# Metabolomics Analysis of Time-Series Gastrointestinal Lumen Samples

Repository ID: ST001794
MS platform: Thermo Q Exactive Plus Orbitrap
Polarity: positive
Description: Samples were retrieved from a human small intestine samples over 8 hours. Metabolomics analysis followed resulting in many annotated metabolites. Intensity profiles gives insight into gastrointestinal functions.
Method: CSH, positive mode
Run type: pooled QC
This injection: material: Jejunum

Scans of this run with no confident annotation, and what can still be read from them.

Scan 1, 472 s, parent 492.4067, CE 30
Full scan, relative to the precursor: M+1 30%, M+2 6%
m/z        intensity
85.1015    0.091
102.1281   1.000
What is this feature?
Ion formula probably C30H54NO4+.

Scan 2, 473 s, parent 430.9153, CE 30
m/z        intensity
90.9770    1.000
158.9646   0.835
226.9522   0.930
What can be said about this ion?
Reads as salt cluster ion (C6H6O12Na7+).

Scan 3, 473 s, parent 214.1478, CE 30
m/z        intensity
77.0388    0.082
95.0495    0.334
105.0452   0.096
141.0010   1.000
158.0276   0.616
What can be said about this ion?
Formula: undetermined. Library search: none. The spectrum may be mixed.

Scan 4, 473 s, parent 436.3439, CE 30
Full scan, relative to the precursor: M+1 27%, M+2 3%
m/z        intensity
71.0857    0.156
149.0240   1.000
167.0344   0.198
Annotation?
Assigned ions: 167.0344 C8H7O4+, 149.0240 C8H5O3+, 71.0857 C5H11+. Likely formula C26H42O4 ([M+NH4]+, ion C26H46NO4+).
Possible structures for C26H42O4 [M+NH4]+ (probability): Dinonyl phthalate, CCCCCCCCCOC(=O)c1ccccc1C(=O)OCCCCCCCCC (0.11); Octyl decyl phthalate, CCCCCCCCCCOC(=O)c1ccccc1C(=O)OCCCCCCCC (0.05); 1-O-heptyl 2-O-undecyl benzene-1,2-dicarboxylate, CCCCCCCCCCCOC(=O)c1ccccc1C(=O)OCCCCCCC (0.04); bis(2-ethylheptyl) benzene-1,2-dicarboxylate, CCCCCC(CC)COC(=O)c1ccccc1C(=O)OCC(CC)CCCCC (0.03); not listed (0.77)

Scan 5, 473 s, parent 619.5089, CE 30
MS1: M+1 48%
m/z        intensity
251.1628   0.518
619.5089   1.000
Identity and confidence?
Tentative formulas, best first: C40H68NaO3+ (score 0.24, explains 67%). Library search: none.

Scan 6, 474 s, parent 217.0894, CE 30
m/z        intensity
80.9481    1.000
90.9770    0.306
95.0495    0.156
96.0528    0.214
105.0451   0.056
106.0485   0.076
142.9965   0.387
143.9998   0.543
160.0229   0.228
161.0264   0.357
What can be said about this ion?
Neutral losses: C4H8 to 161.0264. Small ions: 95.0495 C6H7O+. Formula: undetermined. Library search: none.

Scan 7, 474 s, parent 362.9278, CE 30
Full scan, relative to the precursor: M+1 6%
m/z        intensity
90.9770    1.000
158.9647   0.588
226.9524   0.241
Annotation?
Likely inorganic or metal-containing ion.

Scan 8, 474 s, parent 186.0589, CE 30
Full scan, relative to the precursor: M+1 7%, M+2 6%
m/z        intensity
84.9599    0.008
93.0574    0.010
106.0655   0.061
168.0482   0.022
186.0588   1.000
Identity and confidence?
Neutral losses: H2O to 168.0482. Ion formula probably C8H12NO2S+. The call may need more than this one scan.

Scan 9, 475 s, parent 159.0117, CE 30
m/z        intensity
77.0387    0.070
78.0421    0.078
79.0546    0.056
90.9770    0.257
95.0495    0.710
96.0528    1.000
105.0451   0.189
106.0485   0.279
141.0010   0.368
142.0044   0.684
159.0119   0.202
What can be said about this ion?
Neutral losses: H2O to 141.0010. Fragment formulas: 141.0010 C6H5O2S+, 95.0495 C6H7O+, 77.0387 C6H5+. The ion is C6H7O3S+. Much of the strong signal is not assigned to this ion. The spectrum may be mixed.

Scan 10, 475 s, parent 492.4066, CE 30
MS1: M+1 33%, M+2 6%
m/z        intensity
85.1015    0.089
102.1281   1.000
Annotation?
Ion formula probably C30H54NO4+.

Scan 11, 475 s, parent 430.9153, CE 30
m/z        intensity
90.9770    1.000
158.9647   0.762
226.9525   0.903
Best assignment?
Reads as salt cluster ion (C6H6O12Na7+).

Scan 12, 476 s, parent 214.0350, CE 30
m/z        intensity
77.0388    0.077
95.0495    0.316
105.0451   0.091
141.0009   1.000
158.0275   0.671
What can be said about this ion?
Formula: undetermined. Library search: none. The spectrum may be mixed.

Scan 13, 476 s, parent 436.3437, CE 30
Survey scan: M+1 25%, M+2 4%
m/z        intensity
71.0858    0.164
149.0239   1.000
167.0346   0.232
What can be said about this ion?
Main product ions: 167.0346 C8H7O4+, 149.0239 C8H5O3+. Likely formula C26H42O4 ([M+NH4]+, ion C26H46NO4+). Class: Benzene and substituted derivatives.
Possible structures for C26H42O4 [M+NH4]+ (probability): Dinonyl phthalate, CCCCCCCCCOC(=O)c1ccccc1C(=O)OCCCCCCCCC (0.11); Octyl decyl phthalate, CCCCCCCCCCOC(=O)c1ccccc1C(=O)OCCCCCCCC (0.05); 1-O-heptyl 2-O-undecyl benzene-1,2-dicarboxylate, CCCCCCCCCCCOC(=O)c1ccccc1C(=O)OCCCCCCC (0.04); bis(2-ethylheptyl) benzene-1,2-dicarboxylate, CCCCCC(CC)COC(=O)c1ccccc1C(=O)OCC(CC)CCCCC (0.03); not listed (0.77)

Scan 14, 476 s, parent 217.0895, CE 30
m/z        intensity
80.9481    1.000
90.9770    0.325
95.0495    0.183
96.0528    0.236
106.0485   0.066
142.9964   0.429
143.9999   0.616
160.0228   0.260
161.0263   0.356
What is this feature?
Neutral losses: C4H8 to 161.0263. Small ions: 95.0495 C6H7O+. Formula: undetermined. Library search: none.

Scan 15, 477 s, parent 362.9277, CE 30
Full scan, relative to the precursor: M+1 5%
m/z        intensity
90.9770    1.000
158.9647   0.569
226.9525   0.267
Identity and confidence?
Likely inorganic or metal-containing ion.

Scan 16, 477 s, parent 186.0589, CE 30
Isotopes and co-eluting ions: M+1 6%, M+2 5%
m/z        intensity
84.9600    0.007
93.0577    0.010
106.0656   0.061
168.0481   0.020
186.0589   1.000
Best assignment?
Neutral losses: H2O to 168.0481. Ion formula probably C8H12NO2S+. The call may need more than this one scan.

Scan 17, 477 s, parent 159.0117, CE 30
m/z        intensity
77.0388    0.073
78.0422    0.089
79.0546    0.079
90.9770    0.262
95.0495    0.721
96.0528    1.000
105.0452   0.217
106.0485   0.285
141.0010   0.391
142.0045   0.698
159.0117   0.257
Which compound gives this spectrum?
Neutral losses: H2O to 141.0010. Main product ions: 141.0010 C6H5O2S+, 95.0495 C6H7O+, 79.0546 C6H7+, 77.0388 C6H5+. The ion is C6H7O3S+. Much of the strong signal is not assigned to this ion. The spectrum may be mixed.

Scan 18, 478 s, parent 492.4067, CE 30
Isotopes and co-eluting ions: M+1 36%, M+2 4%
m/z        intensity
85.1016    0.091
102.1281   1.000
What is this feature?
Ion formula probably C30H54NO4+.

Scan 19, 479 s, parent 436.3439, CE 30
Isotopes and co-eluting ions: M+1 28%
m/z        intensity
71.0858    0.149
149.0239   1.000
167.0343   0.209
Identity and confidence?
Fragments: 167.0343 C8H7O4+, 149.0239 C8H5O3+, 71.0858 C5H11+. Likely formula C26H42O4 ([M+NH4]+, ion C26H46NO4+). Class: Benzene and substituted derivatives.
Possible structures for C26H42O4 [M+NH4]+ (probability): Dinonyl phthalate, CCCCCCCCCOC(=O)c1ccccc1C(=O)OCCCCCCCCC (0.11); Octyl decyl phthalate, CCCCCCCCCCOC(=O)c1ccccc1C(=O)OCCCCCCCC (0.05); 1-O-heptyl 2-O-undecyl benzene-1,2-dicarboxylate, CCCCCCCCCCCOC(=O)c1ccccc1C(=O)OCCCCCCC (0.04); bis(2-ethylheptyl) benzene-1,2-dicarboxylate, CCCCCC(CC)COC(=O)c1ccccc1C(=O)OCC(CC)CCCCC (0.03); not listed (0.77)

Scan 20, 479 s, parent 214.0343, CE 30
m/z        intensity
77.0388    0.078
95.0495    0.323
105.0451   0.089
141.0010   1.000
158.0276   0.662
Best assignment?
Formula: undetermined. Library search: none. The spectrum may be mixed.

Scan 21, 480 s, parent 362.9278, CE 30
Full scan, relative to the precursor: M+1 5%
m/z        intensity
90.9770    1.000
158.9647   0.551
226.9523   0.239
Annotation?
Reads as salt cluster ion (C5H5O10Na6+).

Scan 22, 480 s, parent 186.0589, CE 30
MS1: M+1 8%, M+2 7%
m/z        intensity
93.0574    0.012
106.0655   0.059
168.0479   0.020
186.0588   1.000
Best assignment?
Neutral losses: H2O to 168.0479. Ion formula probably C8H12NO2S+. The call may need more than this one scan.
